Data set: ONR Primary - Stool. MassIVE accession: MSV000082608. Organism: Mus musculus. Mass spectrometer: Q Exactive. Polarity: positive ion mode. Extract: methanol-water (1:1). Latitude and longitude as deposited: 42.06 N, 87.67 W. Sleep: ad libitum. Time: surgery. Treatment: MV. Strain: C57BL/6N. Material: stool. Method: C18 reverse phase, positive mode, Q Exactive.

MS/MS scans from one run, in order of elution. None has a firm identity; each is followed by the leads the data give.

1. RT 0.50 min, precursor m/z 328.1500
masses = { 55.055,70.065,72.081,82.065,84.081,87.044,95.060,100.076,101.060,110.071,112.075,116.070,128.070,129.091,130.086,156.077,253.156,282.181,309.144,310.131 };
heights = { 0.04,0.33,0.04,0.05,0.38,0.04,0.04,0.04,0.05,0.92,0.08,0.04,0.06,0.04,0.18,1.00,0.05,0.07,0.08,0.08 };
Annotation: Tentatively Glutamyltyrosine, NC(CCC(=O)NC(Cc1ccc(O)cc1)C(=O)O)C(=O)O or a related isomer (C14H18N2O6, [M+NH4]+). Another ion of the same compound would help confirm this.

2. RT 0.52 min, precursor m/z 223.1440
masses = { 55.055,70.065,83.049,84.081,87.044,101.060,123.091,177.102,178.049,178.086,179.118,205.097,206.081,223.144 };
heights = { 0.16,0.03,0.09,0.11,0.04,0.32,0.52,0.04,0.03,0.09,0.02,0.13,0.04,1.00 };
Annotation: Ion formula probably C12H19N2O2+.

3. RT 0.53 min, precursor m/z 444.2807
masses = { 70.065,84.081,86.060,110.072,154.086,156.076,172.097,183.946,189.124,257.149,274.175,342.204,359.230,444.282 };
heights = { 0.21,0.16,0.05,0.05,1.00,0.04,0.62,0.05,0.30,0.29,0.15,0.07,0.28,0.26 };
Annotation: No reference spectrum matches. No formula scored well. By mass alone: 154.086 C8H12NO2+, 86.060 C4H8NO+, 84.081 C5H10N+, 70.065 C4H8N+. Commonly read as 84.081 (lysine or pipecolate immonium), 70.065 (proline immonium), though other structures fit.

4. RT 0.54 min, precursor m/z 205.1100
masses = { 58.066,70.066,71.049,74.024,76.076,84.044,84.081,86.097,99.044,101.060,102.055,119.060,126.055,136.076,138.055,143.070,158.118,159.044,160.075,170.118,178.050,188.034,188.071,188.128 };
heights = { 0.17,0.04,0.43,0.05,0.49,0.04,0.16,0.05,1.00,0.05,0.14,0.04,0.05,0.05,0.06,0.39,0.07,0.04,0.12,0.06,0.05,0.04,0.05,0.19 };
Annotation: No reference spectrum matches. No formula scored well. By mass alone: 138.055 C7H8NO2+, 84.081 C5H10N+, 76.076 C3H10NO+, 71.049 C4H7O+, 58.066 C3H8N+. Commonly read as 84.081 (lysine or pipecolate immonium), though other structures fit.

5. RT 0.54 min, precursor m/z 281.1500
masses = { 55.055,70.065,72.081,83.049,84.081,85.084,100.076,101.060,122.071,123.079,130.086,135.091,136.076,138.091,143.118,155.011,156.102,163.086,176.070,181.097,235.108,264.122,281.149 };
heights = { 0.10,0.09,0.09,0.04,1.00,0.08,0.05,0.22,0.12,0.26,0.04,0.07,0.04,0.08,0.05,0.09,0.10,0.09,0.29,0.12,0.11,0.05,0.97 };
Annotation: Fragment formulas: 235.108 C12H15N2O3+, 181.097 C9H13N2O2+, 176.070 C10H10NO2+, 101.060 C5H9O2+, 84.081 C5H10N+, 55.055 C4H7+. Ion formula probably C14H21N2O4+.
Ranked candidates for C14H20N2O4 [M+H]+: 2-(5-aminopentanoylamino)-3-(4-hydroxyphenyl)propanoic acid, NCCCCC(=O)NC(Cc1ccc(O)cc1)C(=O)O 21%; Val-Tyr, CC(C)C(N)C(=O)NC(Cc1ccc(O)cc1)C(=O)O 15%; other 64%

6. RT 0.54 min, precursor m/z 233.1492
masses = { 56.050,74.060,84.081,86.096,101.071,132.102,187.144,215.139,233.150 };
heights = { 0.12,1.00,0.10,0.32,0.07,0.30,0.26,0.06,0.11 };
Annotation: Main product ions: 187.144 C9H19N2O2+, 132.102 C6H14NO2+, 86.096 C5H12N+, 84.081 C5H10N+, 74.060 C3H8NO+, 56.050 C3H6N+. Ion C10H21N2O4+, likely [M+H]+ of C10H20N2O4; structure open. Class: Carboxylic acids and derivatives.
Ranked candidates for C10H20N2O4 [M+H]+: Threonylleucine, CC(C)CC(NC(=O)C(N)C(C)O)C(=O)O 30%; Thr-Ile, CCC(C)C(NC(=O)C(N)C(C)O)C(=O)O 10%; other 60%

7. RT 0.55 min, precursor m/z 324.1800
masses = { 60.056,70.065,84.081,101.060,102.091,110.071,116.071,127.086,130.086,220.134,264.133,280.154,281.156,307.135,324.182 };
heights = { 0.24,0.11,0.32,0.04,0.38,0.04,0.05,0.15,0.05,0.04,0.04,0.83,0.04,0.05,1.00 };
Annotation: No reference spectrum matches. Formula candidates: C17H26NO5+ (score 0.38, explains 66%). By mass alone: 127.086 C6H11N2O+, 116.071 C5H10NO2+, 102.091 C5H12NO+, 84.081 C5H10N+, 70.065 C4H8N+. Commonly read as 84.081 (lysine or pipecolate immonium), though other structures fit.

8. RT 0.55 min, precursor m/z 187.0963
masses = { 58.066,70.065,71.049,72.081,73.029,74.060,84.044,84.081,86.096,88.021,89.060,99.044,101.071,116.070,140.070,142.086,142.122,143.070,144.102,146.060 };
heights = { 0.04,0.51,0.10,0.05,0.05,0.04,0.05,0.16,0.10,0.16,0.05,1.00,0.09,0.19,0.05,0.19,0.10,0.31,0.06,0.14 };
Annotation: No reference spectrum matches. No formula scored well. By mass alone: 143.070 C7H11O3+, 142.086 C7H12NO2+, 116.070 C5H10NO2+, 99.044 C5H7O2+, 70.065 C4H8N+. Commonly read as 70.065 (proline immonium), though other structures fit.
